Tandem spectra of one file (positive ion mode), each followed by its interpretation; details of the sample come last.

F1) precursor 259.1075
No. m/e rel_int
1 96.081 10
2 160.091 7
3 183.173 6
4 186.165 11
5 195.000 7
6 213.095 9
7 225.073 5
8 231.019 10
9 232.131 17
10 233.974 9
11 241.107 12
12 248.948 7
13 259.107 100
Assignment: Tentative composition C14H15N2O3+. This scan alone may not settle the call. Retention time: 1.4 min.

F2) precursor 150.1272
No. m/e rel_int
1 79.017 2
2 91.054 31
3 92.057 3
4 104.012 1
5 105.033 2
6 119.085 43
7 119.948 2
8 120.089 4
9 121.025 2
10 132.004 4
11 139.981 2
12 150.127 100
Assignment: Composition C10H16N+; not identified further. This scan alone may not settle the call. Retention time: 2.1 min.

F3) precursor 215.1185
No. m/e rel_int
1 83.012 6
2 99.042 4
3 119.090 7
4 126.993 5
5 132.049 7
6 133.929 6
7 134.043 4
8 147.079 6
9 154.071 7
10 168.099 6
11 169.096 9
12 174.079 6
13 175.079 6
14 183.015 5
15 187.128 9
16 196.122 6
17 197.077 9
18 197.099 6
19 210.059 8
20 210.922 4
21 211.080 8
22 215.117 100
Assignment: Tentative composition C13H15N2O+. This scan alone may not settle the call. Retention time: 2.2 min.

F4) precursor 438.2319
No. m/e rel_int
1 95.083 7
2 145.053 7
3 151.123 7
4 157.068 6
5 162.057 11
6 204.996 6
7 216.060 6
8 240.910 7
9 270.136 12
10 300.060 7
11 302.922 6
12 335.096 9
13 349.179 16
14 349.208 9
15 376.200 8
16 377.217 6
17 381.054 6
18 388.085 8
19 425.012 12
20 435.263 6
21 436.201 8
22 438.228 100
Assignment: Low-mass fragments fit 151.123 C9H15N2+. Retention time: 2.2 min.

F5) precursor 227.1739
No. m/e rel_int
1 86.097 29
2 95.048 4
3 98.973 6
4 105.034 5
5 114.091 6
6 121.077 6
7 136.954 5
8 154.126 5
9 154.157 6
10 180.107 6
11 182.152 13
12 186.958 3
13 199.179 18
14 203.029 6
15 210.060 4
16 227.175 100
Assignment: Ion C12H23N2O2+, likely [M+H]+ of C12H22N2O2; structure open. This scan alone may not settle the call. Retention time: 3.3 min.
Candidates for C12H22N2O2 [M+H]+, with the chance of each: Cyclo(L-leucyl-leucyl), CC(C)CC1NC(=O)C(CC(C)C)NC1=O 0.24 | Cyclo-(Leu-Ile), CCC(C)C1N=C(O)C(CC(C)C)N=C1O 0.06 | cyclo(L-isoleucyl-isoleucyl), CCC(C)C1NC(=O)C(C(C)CC)NC1=O 0.05 | 3,3,6,6-tetraethylpiperazine-2,5-dione, CCC1(CC)NC(=O)C(CC)(CC)NC1=O 0.04 | something else 0.61

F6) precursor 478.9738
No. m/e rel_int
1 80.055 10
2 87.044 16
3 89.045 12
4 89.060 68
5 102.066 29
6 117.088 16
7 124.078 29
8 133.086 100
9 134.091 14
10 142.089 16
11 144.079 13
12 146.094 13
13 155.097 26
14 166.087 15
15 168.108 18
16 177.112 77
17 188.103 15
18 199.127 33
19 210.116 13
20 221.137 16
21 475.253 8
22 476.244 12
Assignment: Low-mass fragments fit 89.060 C4H9O2+, 87.044 C4H7O2+. Often a marker: 89.060 (polyethylene glycol unit); isomers are possible. Retention time: 3.7 min.

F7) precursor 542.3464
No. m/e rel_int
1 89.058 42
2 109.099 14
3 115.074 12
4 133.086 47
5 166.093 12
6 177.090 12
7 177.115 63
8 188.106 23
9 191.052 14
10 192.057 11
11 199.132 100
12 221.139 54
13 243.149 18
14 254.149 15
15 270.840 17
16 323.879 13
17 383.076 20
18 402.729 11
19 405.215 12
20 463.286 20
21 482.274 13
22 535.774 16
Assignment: Tentative composition C30H49NNaO6+. Another ion of the same compound would help confirm this. Retention time: 4.0 min.

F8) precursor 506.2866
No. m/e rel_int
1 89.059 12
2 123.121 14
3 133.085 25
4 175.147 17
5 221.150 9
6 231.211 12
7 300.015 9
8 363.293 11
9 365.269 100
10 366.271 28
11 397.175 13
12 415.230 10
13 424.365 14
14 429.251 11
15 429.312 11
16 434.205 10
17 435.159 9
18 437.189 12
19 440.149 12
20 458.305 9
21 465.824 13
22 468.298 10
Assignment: Tentative composition C24H45NO8P+. Class: Glycerophospholipids. Retention time: 5.8 min.

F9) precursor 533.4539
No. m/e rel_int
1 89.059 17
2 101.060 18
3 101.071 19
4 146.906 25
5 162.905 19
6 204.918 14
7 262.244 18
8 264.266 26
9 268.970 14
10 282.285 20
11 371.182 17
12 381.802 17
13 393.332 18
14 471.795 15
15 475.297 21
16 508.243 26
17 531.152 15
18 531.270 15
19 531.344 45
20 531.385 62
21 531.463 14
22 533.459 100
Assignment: Low-mass fragments fit 101.071 C4H9N2O+, 101.060 C5H9O2+, 89.059 C4H9O2+. Often a marker: 89.059 (polyethylene glycol unit); isomers are possible. Retention time: 9.6 min.

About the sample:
Organism or sample type: Homo sapiens
Instrument: maXis
Study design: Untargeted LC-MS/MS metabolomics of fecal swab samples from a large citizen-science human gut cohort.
Material: feces
Clinical group: unhealthy (not otherwise specified)
Extract: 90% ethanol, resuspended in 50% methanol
Project: AmericanGut3K dataset
